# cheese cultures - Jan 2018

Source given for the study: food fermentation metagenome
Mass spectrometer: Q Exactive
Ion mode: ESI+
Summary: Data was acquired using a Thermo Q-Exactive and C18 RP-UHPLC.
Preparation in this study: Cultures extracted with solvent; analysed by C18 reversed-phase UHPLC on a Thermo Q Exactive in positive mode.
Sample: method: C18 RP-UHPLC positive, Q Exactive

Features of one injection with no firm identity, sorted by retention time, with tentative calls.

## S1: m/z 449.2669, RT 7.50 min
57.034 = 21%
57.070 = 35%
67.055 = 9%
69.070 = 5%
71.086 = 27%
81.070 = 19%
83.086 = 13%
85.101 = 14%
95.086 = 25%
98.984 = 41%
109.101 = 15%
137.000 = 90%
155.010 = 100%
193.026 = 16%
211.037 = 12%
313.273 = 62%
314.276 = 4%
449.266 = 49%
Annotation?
Small ions: 109.101 C8H13+, 95.086 C7H11+, 85.101 C6H13+, 83.086 C6H11+, 81.070 C6H9+, 71.086 C5H11+, 67.055 C5H7+, 57.070 C4H9+, 57.034 C3H5O+. Tentative formulas, best first: C22H42O7P+ 0.32. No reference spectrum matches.

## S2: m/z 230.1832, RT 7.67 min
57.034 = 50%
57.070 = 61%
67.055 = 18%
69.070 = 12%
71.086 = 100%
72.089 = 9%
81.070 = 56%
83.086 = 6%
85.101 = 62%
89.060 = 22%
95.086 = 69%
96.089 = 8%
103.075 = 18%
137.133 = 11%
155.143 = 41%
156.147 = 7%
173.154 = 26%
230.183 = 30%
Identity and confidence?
Likely the lipid MG 10:0 (C13H26O4, [M+H-H2O]+). The selected precursor is its M+1 isotope peak. (p = 0.87)

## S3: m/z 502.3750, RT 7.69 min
57.070 = 16% C4H9+
71.086 = 40% C5H11+
85.101 = 27% C6H13+
87.044 = 7% C4H7O2+
89.060 = 100%
93.070 = 5% C7H9+
121.065 = 42% C8H9O+
133.086 = 61%
147.080 = 9% C10H11O+
149.096 = 4%
165.091 = 33% C10H13O2+
177.112 = 12%
209.117 = 10% C12H17O3+
247.205 = 18% C17H27O+
291.232 = 30%
359.207 = 28% C18H31O7+
447.348 = 3%
485.347 = 9% C27H49O7+
Annotation?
[M+NH4]+ of C27H48O7; a weak lead is CCCCCCCCCc1ccc(OCCOCCOCCOCCOCCOCCO)cc1 or something close to it. (p = 0.51).
Chance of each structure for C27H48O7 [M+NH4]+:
  CCCCCCC(C)(C)c1ccc(OCCOCCOCCOCCOCCOCCO)cc1, p=0.21
  CCCCCCCCCc1ccc(OCCOCCOCCOCCOCCOCCO)cc1, p=0.14
  not listed, p=0.65
